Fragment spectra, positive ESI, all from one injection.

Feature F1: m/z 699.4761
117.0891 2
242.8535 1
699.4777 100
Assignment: Tentative composition C40H68NaO8+. This scan alone may not settle the call. Eluted at 8.8 min.

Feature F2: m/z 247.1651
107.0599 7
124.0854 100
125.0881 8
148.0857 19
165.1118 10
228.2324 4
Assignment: Tentative composition C12H19N6+. Eluted at 12.2 min.
Peak formulas, by exact mass: 165.1118 = C8H13N4+ | 148.0857 = C8H10N3+ | 124.0854 = C6H10N3+ | 107.0599 = C6H7N2+

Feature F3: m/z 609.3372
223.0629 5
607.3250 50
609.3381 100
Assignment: Tentative composition C34H50NaO8+. This scan alone may not settle the call. Eluted at 11.0 min.

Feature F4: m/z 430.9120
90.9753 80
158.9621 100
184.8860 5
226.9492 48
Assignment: Likely inorganic or metal-containing ion. Eluted at 12.2 min.

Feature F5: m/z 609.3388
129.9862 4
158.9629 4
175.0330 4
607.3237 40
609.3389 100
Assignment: Tentative composition C34H50NaO8+. This scan alone may not settle the call. Eluted at 11.5 min.

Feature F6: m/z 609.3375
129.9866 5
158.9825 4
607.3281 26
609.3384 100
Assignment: Tentative composition C34H50NaO8+. This scan alone may not settle the call. Eluted at 11.2 min.

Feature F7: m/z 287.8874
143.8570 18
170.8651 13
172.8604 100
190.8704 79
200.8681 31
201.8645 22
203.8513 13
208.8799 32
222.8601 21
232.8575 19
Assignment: Likely inorganic or metal-containing ion. Eluted at 12.3 min.

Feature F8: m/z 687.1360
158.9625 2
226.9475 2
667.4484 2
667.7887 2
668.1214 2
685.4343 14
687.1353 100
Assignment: Likely inorganic or metal-containing ion. This scan alone may not settle the call. Eluted at 11.4 min.

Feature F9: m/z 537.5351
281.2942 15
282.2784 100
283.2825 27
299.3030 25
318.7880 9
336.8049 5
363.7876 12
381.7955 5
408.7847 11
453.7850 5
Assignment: [M+H]+ of C34H68N2O2; a weak lead is N-[2-(hexadecanoylamino)ethyl]hexadecanamide, CCCCCCCCCCCCCCCC(=O)NCCNC(=O)CCCCCCCCCCCCCCC or something close to it. Class: Fatty Acyls. This scan alone may not settle the call. Eluted at 11.2 min.
Peak formulas, by exact mass: 299.3030 = C18H39N2O+ | 282.2784 = C18H36NO+ | 281.2942 = C18H37N2+
Possible structures for C34H68N2O2 [M+H]+ (probability): 66% N-[2-(hexadecanoylamino)ethyl]hexadecanamide, CCCCCCCCCCCCCCCC(=O)NCCNC(=O)CCCCCCCCCCCCCCC | 34% other

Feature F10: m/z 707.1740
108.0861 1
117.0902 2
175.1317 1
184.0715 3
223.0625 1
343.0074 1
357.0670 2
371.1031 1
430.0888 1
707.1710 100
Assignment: Likely siloxane background ion. This scan alone may not settle the call. Eluted at 9.3 min.

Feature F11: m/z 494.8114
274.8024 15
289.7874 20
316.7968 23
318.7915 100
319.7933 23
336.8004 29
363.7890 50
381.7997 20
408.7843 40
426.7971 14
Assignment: Likely inorganic or metal-containing ion. Eluted at 10.4 min.

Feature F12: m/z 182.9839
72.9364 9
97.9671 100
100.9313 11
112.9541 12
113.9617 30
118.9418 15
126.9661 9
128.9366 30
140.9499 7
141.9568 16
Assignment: Likely inorganic or metal-containing ion. Eluted at 12.4 min.

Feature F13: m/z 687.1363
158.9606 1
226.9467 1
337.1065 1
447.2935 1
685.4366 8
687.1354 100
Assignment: Likely inorganic or metal-containing ion. This scan alone may not settle the call. Eluted at 11.5 min.

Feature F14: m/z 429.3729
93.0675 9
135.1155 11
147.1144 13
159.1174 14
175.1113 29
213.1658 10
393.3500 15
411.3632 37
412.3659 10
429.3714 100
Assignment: Ion C29H49O2+, likely [M+H]+ of C29H48O2; structure open. Class: Steroids and steroid derivatives. Eluted at 9.2 min.
Peak formulas, by exact mass: 429.3714 = C29H49O2+ precursor | 411.3632 = C29H47O+ | 393.3500 = C29H45+ | 213.1658 = C16H21+ | 175.1113 = C12H15O+ | 159.1174 = C12H15+ | 135.1155 = C10H15+
Possible structures for C29H48O2 [M+H]+ (probability): 23% CCC(CCC(C)C1CCC2C3C(=O)C=C4CC(O)CCC4(C)C3CCC12C)C(C)C | 10% 6alpha-hydroxystigmast-4-en-3-one, CCC(CCC(C)C1CCC2C3CC(O)C4=CC(=O)CCC4(C)C3CCC12C)C(C)C | 5% CCC(CCC(C)C1CCC2C3C(C=O)=C4CC(O)CCC4(C)C3CCC12C)C(C)C | 62% other

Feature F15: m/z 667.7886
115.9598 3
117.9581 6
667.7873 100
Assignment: Likely inorganic or metal-containing ion. This scan alone may not settle the call. Eluted at 11.1 min.

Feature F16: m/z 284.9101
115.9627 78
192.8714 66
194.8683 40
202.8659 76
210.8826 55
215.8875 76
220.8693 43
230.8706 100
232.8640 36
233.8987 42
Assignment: Likely inorganic or metal-containing ion. Eluted at 10.3 min.

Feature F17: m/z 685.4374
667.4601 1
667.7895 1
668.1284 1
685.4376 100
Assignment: Composition C42H63NaO4P+; not identified further. Another ion of the same compound would help confirm this. Eluted at 11.3 min.

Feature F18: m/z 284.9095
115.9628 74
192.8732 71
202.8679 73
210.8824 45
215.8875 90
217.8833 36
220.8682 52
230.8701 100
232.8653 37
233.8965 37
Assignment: Likely inorganic or metal-containing ion. Eluted at 10.8 min.

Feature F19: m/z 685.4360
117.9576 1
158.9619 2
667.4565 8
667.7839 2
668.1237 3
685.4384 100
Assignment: Composition C42H63NaO4P+; not identified further. Another ion of the same compound would help confirm this. Eluted at 11.2 min.

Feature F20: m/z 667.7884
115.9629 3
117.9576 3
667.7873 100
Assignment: Likely inorganic or metal-containing ion. This scan alone may not settle the call. Eluted at 11.1 min.

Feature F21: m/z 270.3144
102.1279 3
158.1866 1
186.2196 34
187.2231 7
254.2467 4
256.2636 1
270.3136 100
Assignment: Composition C18H40N+; not identified further. This scan alone may not settle the call. Eluted at 12.2 min.

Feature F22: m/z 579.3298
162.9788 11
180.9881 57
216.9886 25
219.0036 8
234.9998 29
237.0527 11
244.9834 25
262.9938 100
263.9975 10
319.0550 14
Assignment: Ion C28H52O10P+, likely [M+H]+ of C28H51O10P; structure open. Eluted at 8.0 min.
Peak formulas, by exact mass: 262.9938 = C8H8O8P+ | 244.9834 = C8H6O7P+ | 234.9998 = C7H8O7P+ | 219.0036 = C7H8O6P+ | 216.9886 = C7H6O6P+ | 180.9881 = C4H6O6P+ | 162.9788 = C4H4O5P+
Possible structures for C28H51O10P [M+H]+ (probability): 18% CCCCOC(=O)CC(C(=O)OCCCC)P(=O)(OCCCC)C(CC(=O)OCCCC)C(=O)OCCCC (in silico) | 82% other

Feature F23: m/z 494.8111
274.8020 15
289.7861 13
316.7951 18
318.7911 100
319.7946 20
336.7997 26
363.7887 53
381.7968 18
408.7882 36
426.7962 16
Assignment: Likely inorganic or metal-containing ion. Eluted at 10.9 min.

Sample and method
Sample origin: Homo sapiens
Instrument: maXis
Treatment: after probiotic supplement
Clinical group: pregnant
Method: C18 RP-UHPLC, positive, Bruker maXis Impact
Material: vaginal swab
Data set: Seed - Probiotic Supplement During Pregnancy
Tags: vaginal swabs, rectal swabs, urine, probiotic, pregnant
